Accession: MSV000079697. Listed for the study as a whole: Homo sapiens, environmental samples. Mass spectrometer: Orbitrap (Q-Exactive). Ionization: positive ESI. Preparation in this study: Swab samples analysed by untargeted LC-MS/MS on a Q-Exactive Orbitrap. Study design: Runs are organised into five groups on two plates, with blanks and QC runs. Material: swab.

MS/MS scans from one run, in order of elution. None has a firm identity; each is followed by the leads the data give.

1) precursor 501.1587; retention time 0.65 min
**Major (over 30%)** 501.1576 [precursor]
**Moderate (5 to 30%)** 137.0598 [C8H9O2+]	140.0699	317.0838 [C11H18NaO9+]
**Minor (up to 5%)** 206.0571	207.0653 [C11H11O4+]	225.0091	253.0679 [C10H14NaO6+]	318.0927	369.1184 [C17H21O9+]
Interpretation: Tentatively COc1cc(OC)c(OC2OC(COC3OCC(O)(CO)C3O)C(O)C(O)C2O)c(OC)c1 or a related isomer (C20H30O13, [M+Na]+).

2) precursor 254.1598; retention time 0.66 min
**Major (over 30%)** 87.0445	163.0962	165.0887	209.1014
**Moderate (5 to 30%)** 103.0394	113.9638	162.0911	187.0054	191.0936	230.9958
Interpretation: The ion is C10H24NO6+. This scan alone may not settle the call.

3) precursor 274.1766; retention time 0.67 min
**Major (over 30%)** 151.0754 [C9H11O2+]	169.0857 [C9H13O3+]	211.1440 [C11H19N2O2+]	215.0889	229.1182 [C10H17N2O4+]	257.1493 [C12H21N2O4+]
**Moderate (5 to 30%)** 86.0969 [C5H12N+]	113.0725	130.0500 [C5H8NO3+]	256.1541
Interpretation: Tentative composition C12H24N3O4+. This scan alone may not settle the call.
Chance of each structure for C12H23N3O4 [M+H]+: Ala-Ala-Ile, CCC(C)C(NC(=O)C(C)NC(=O)C(C)N)C(=O)O 9% | Ala-Ala-Leu, CC(C)CC(NC(=O)C(C)NC(=O)C(C)N)C(=O)O 3% | something else 88%

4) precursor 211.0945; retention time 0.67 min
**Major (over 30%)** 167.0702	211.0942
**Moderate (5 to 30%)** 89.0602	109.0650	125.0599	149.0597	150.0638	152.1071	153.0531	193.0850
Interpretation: Tentative composition C9H16NaO4+. This scan alone may not settle the call.

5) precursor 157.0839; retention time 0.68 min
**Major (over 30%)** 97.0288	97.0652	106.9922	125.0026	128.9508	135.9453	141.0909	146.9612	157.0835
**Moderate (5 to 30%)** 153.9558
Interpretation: Tentative composition C6H14NaO3+. This spectrum alone may not be enough to confirm it. Much of the strong signal is not assigned to this ion.

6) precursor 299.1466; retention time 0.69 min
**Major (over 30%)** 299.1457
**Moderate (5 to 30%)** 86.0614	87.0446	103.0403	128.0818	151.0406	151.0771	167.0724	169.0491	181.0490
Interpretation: Tentative composition C13H24NaO6+. This scan alone may not settle the call.

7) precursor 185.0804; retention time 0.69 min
**Major (over 30%)** 102.0917	109.0651 [C7H9O+]	125.0598 [C7H9O2+]	141.0909 [C8H13O2+]
**Moderate (5 to 30%)** 81.0705 [C6H9+]	97.0652 [C6H9O+]	117.9800	121.0650 [C8H9O+]	139.0753 [C8H11O2+]	185.0798 [precursor]
Interpretation: Likely formula C9H12O4 ([M+H]+, ion C9H13O4+).
Chance of each structure for C9H12O4 [M+H]+: Vanylglycol, COc1cc(C(O)CO)ccc1O 15% | something else 85%

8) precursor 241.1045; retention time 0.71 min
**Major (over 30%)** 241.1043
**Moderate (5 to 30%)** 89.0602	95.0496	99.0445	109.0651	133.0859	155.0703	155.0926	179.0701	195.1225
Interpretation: Fragments with one fitting formula: 155.0926 C6H11N4O+, 133.0859 C6H13O3+, 99.0445 C5H7O2+, 89.0602 C4H9O2+. Commonly read as 133.0859 (polyethylene glycol unit), 89.0602 (polyethylene glycol unit), though other structures fit. No formula scored well. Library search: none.

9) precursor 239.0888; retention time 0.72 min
**Major (over 30%)** 89.0602 [C4H9O2+]	133.0859 [C6H13O3+]	195.1225	239.0885 [precursor]
**Moderate (5 to 30%)** 103.0395 [C4H7O3+]	151.0965 [C6H15O4+]	177.1126	181.0478 [C7H10NaO4+]	221.0783 [C10H14NaO4+]
**Minor (up to 5%)** 107.0703 [C4H11O3+]
Interpretation: Likely formula C10H16O5 ([M+Na]+, ion C10H16NaO5+). This scan alone may not settle the call.

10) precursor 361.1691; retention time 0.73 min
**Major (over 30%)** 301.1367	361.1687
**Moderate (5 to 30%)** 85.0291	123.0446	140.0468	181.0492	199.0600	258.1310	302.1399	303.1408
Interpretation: Fragments with one fitting formula: 123.0446 C7H7O2+, 85.0291 C4H5O2+. No formula scored well. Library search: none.

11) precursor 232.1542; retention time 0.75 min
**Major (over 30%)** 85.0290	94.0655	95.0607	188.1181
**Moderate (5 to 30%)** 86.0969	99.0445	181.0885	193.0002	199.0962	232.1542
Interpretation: The ion is C11H22NO4+. Much of the strong signal is not assigned to this ion.

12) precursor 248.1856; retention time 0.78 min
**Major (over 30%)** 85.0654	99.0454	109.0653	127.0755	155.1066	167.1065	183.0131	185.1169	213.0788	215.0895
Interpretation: Likely formula C12H22O4 ([M+NH4]+, ion C12H26NO4+).

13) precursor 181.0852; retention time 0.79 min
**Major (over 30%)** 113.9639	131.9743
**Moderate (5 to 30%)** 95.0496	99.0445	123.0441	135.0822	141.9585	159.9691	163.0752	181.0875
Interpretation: The ion is C10H13O3+. This scan alone may not settle the call. Much of the strong signal is not assigned to this ion.

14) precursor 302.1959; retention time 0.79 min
**Major (over 30%)** 102.0917 [C5H12NO+]	151.0389 [C8H7O3+]	302.1958 [precursor]
**Moderate (5 to 30%)** 81.0705 [C6H9+]	123.0442 [C7H7O2+]	123.1169 [C9H15+]	139.0388 [C7H7O3+]	147.0458	165.0546 [C9H9O3+]	181.0495
Interpretation: [M+H]+ of C15H27NO5, probably CC1(C)CC(OC(=O)CCC(=O)O)CC(C)(C)N1CCO.
Chance of each structure for C15H27NO5 [M+H]+: CC1(C)CC(OC(=O)CCC(=O)O)CC(C)(C)N1CCO 70% | something else 30%

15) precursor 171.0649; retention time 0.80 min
**Major (over 30%)** 89.0714	97.0652 [C6H9O+]	111.0443 [C6H7O2+]	111.0806	125.0598 [C7H9O2+]	130.9664	148.9769	153.0545 [C8H9O3+]
**Moderate (5 to 30%)** 109.0650 [C7H9O+]	153.0930
Interpretation: Likely formula C8H10O4 ([M+H]+, ion C8H11O4+).
